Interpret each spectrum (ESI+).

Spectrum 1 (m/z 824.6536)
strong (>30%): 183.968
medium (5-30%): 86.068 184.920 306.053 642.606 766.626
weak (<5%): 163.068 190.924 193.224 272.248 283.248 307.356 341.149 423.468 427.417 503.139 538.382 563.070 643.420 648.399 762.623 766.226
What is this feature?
Ion formula probably C48H91NO7P+. Much of the strong signal is not assigned to this ion. Eluted at 35.4 min.

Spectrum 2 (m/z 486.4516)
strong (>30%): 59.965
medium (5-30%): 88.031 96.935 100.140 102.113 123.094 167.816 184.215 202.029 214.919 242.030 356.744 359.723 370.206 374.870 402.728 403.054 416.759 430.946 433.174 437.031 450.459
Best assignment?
Ion formula probably C29H60NO4+. Much of the strong signal is not assigned to this ion. Eluted at 35.4 min.

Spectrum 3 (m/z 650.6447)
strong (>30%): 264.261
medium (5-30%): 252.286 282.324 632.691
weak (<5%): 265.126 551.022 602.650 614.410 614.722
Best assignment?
Ion formula C42H84NO3+; adduct and structure open. A better scan would help confirm this. Much of the strong signal is not assigned to this ion. Eluted at 35.4 min.

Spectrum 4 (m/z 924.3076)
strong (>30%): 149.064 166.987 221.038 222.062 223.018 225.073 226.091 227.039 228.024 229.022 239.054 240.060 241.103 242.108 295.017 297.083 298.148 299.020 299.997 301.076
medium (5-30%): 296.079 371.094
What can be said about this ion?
Reads as siloxane background ion. A better scan would help confirm this. Estimated probability 0.93. Eluted at 35.4 min.

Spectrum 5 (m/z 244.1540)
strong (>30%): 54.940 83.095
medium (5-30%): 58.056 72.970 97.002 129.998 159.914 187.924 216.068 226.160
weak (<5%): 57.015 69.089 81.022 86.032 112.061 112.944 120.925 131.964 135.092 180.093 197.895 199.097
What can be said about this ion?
Ion formula probably C12H22NO4+. A better scan would help confirm this. Much of the strong signal is not assigned to this ion. Eluted at 35.4 min.

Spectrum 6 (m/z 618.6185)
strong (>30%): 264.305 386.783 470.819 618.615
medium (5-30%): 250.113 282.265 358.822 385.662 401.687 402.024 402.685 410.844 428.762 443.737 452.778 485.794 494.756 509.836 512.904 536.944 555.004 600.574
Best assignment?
Reads as inorganic or metal-containing ion. Estimated probability 0.65. Eluted at 35.4 min.

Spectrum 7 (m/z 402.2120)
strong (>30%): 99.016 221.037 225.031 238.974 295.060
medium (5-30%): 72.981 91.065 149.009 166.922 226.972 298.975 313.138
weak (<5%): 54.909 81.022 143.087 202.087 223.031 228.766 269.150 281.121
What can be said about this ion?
Reads as siloxane background ion. A better scan would help confirm this. Estimated probability 0.93. Eluted at 35.4 min.

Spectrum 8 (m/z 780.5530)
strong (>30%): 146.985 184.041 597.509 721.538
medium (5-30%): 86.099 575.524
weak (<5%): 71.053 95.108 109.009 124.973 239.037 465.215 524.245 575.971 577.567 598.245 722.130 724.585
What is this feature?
Ion formula probably C44H79NO8P+. A better scan would help confirm this. Eluted at 35.4 min.

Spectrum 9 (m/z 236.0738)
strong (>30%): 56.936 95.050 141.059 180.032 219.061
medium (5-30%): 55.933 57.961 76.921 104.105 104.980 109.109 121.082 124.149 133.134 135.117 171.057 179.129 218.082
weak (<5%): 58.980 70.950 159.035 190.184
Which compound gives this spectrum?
Ion formula C12H14NO2S+; adduct and structure open. A better scan would help confirm this. Much of the strong signal is not assigned to this ion. Eluted at 35.4 min.

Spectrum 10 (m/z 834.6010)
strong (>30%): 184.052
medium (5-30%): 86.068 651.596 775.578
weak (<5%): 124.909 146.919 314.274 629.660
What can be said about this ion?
C48H85NO8P+; most likely C48H84NO8P as [M+H]+. No structure assigned. Estimated probability 0.71. Eluted at 35.4 min.

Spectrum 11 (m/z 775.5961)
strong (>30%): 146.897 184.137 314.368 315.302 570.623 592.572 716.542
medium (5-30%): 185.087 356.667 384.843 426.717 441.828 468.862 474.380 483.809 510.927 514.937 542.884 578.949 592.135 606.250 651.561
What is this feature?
Ion formula probably C42H84N2O8P+. Eluted at 35.4 min.

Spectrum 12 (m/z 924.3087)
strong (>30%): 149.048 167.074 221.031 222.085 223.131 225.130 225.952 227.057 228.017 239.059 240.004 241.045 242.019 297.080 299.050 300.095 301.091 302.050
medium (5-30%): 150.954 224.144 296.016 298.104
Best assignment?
Reads as siloxane background ion. A better scan would help confirm this. Estimated probability 0.93. Eluted at 35.4 min.

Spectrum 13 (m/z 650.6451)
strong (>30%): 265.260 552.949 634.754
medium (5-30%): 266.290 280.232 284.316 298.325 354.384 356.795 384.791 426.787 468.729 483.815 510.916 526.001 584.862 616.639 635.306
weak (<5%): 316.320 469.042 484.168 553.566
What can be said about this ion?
Ion formula probably C42H84NO3+. Much of the strong signal is not assigned to this ion. Eluted at 35.4 min.

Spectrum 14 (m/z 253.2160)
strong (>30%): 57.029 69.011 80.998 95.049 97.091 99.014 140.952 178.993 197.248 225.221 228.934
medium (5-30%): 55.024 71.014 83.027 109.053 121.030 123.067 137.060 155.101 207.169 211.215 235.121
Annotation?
Ion formula probably C16H29O2+. Much of the strong signal is not assigned to this ion. Eluted at 35.4 min.

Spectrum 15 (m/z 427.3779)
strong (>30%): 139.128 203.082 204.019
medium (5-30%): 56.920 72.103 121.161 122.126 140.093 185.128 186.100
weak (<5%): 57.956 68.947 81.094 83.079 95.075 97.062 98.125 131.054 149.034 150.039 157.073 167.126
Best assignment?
Ion formula probably C26H51O4+. A better scan would help confirm this. Much of the strong signal is not assigned to this ion. Eluted at 35.4 min.

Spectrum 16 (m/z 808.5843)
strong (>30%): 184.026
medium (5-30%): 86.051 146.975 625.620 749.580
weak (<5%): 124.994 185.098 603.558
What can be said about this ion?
Ion formula probably C46H83NO8P+. Much of the strong signal is not assigned to this ion. Eluted at 35.4 min.

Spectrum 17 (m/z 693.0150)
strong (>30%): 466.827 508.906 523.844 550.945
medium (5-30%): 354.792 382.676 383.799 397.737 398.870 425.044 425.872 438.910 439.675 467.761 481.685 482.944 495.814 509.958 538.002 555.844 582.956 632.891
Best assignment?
Reads as inorganic or metal-containing ion. Estimated probability 0.65. Eluted at 35.4 min.

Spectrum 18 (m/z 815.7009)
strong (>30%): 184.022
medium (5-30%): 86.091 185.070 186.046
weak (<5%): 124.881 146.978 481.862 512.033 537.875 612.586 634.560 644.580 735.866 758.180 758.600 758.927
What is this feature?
Ion formula probably C47H96N2O6P+. Much of the strong signal is not assigned to this ion. Eluted at 35.4 min.

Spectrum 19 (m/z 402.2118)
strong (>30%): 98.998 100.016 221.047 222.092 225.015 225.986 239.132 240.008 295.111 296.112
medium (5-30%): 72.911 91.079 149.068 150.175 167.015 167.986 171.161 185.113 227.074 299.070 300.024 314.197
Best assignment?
Reads as siloxane background ion. A better scan would help confirm this. Estimated probability 0.93. Eluted at 35.4 min.

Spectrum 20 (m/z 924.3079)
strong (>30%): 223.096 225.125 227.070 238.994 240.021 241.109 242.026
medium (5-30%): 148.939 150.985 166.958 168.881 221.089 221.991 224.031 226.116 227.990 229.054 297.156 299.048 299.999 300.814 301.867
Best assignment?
Reads as siloxane background ion. A better scan would help confirm this. Estimated probability 0.93. Eluted at 35.4 min.

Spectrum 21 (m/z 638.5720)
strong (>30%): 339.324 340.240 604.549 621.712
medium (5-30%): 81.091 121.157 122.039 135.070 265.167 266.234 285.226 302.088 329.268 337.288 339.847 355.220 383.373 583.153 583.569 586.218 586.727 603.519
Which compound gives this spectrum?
Ion formula probably C39H76NO5+. Eluted at 35.4 min.

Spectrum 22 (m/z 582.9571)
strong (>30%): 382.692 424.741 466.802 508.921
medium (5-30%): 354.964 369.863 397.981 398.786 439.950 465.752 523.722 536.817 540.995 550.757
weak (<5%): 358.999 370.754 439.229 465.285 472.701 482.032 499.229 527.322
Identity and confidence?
Reads as inorganic or metal-containing ion. Estimated probability 0.65. Eluted at 35.4 min.

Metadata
Organism: Homo sapiens
Acquired on: Orbitrap Eclipse
Preparation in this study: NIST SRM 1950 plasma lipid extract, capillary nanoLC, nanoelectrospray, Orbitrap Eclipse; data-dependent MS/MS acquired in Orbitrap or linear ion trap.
Material: plasma (NIST SRM 1950 reference material)
Method: MS/MS in quadrupole linear ion trap
Project: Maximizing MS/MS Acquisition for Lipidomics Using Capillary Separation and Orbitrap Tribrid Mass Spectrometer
Keywords: lipidomics, nanoLC, tribrid instrument
